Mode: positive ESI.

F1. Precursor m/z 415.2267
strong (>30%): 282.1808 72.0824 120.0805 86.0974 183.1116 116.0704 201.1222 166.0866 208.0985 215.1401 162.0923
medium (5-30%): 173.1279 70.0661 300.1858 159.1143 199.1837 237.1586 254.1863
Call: Low-mass fragments fit 120.0805 C8H10N+, 116.0704 C5H10NO2+, 86.0974 C5H12N+, 70.0661 C4H8N+. Retention 597 s.

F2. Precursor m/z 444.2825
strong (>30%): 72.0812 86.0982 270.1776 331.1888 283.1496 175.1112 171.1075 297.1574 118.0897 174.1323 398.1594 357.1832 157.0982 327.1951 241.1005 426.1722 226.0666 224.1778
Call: Low-mass fragments fit 72.0812 C4H10N+. Retention 598 s.

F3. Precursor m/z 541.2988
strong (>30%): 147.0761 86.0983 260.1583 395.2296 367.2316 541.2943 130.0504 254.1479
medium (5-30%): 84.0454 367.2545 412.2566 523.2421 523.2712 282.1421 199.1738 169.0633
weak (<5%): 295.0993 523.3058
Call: Low-mass fragments fit 147.0761 C5H11N2O3+, 130.0504 C5H8NO3+, 84.0454 C4H6NO+. Retention 597 s.

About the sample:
Source given for the study: vinegar
Mass spectrometer: Agilent 5977B,  TripleTOF5600
Material: commercial vinegar
Title: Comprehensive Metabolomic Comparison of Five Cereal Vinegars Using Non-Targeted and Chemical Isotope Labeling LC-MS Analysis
